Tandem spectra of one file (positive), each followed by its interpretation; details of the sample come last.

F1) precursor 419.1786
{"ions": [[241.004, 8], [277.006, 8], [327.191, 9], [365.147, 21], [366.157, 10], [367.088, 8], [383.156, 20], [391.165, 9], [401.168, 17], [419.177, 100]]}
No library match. Ranked ion formulas (unconfirmed): C25H27N2O2S+ (69% of fragment height). Mass differences fit H2O to 401.168, 2 H2O to 383.156, 3 H2O to 365.147. Elutes at 6.2 min.

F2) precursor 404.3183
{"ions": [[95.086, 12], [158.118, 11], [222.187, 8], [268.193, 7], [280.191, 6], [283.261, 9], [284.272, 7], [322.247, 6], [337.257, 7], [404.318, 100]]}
Best ion formula, uncertain: C25H42NO3+. Elutes at 6.3 min.

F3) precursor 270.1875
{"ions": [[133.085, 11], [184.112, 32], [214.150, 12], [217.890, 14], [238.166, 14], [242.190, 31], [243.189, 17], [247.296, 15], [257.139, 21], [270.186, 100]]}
Best ion formula, uncertain: C18H24NO+. A better scan would help confirm this. Elutes at 6.3 min.

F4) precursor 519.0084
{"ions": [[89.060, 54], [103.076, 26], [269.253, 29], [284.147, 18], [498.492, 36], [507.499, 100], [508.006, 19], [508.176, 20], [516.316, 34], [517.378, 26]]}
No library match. Formula: undetermined. Small ions: 89.060 C4H9O2+. Possible markers: 89.060 (polyethylene glycol unit). Elutes at 6.4 min.

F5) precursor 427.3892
{"ions": [[215.041, 7], [302.167, 7], [324.325, 100, "C21H42NO+ (C4H9NO2 lost)"], [325.327, 34], [350.892, 7], [355.832, 6], [360.843, 7], [371.706, 7], [415.204, 8], [427.391, 34, "C25H51N2O3+ precursor"]]}
[M+H]+ of C25H50N2O3; a weak lead is carboxymethyl-dimethyl-[3-(octadecanoylamino)propyl]azanium, CCCCCCCCCCCCCCCCCC(=O)NCCC[N+](C)(C)CC(=O)[O-] or something close to it. A better scan would help confirm this. Elutes at 6.5 min.
Candidates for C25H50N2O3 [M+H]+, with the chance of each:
  carboxymethyl-dimethyl-[3-(octadecanoylamino)propyl]azanium, CCCCCCCCCCCCCCCCCC(=O)NCCC[N+](C)(C)CC(=O)[O-] (0.55)
  CC(C)CCCCCCCCCCCCCCC(=O)NCCC[N+](C)(C)CC(=O)[O-] (0.04)
  other (0.41)

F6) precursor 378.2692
{"ions": [[80.949, 11], [107.085, 11, "C8H11+"], [110.103, 13], [140.037, 100, "C3H10NO3S+"], [141.049, 10], [301.881, 8], [330.373, 14], [358.224, 10], [359.193, 10], [378.267, 70, "C19H40NO4S+ precursor"]]}
[M+H]+ of C19H39NO4S; a weak lead is 2-[hexadecanoyl(methyl)amino]ethanesulfonic acid, CCCCCCCCCCCCCCCC(=O)N(C)CCS(=O)(=O)O or something close to it. Elutes at 6.5 min.
Candidates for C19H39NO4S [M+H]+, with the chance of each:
  2-[hexadecanoyl(methyl)amino]ethanesulfonic acid, CCCCCCCCCCCCCCCC(=O)N(C)CCS(=O)(=O)O (0.56)
  other (0.44)

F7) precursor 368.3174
{"ions": [[89.060, 17], [102.067, 10], [169.200, 16], [176.923, 11], [185.079, 14], [197.069, 13], [228.233, 17, "C14H30NO+ (C8H12O2 lost)"], [322.314, 75, "C21H40NO+ (CH2O2 lost)"], [323.316, 17], [368.314, 100, "C22H42NO3+ precursor"]]}
Best ion formula, uncertain: C22H42NO3+. Elutes at 6.6 min.

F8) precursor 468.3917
{"ions": [[89.062, 12], [133.087, 19], [177.110, 17], [257.247, 7, "C16H33O2+"], [283.174, 8, "C12H27O7+ (C12H27N lost)"], [407.340, 5, "C22H47O6+ (C2H7NO lost)"], [451.363, 100, "C24H51O7+ (NH3 lost)"], [452.362, 17, "C23H50NO7+ (CH4 lost)"], [453.373, 9], [468.393, 36, "C24H54NO7+ precursor"]]}
[M+NH4]+ of C24H50O7; a weak lead is Hexaethylene glycol monododecyl ether, CCCCCCCCCCCCOCCOCCOCCOCCOCCOCCO or something close to it. Elutes at 6.7 min.
Candidates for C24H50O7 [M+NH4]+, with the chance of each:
  Hexaethylene glycol monododecyl ether, CCCCCCCCCCCCOCCOCCOCCOCCOCCOCCO (0.68)
  other (0.32)

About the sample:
Organism: Homo sapiens
Instrument: maXis
Study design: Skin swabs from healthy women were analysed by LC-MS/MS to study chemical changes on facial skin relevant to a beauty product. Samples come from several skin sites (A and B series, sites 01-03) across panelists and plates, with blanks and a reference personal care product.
Material: facial skin swab
Clinical group: healthy
Extract: ethanol-water 1:1
Method: C18 reverse phase, ESI positive, maXis
Study: Shiseido skin samples
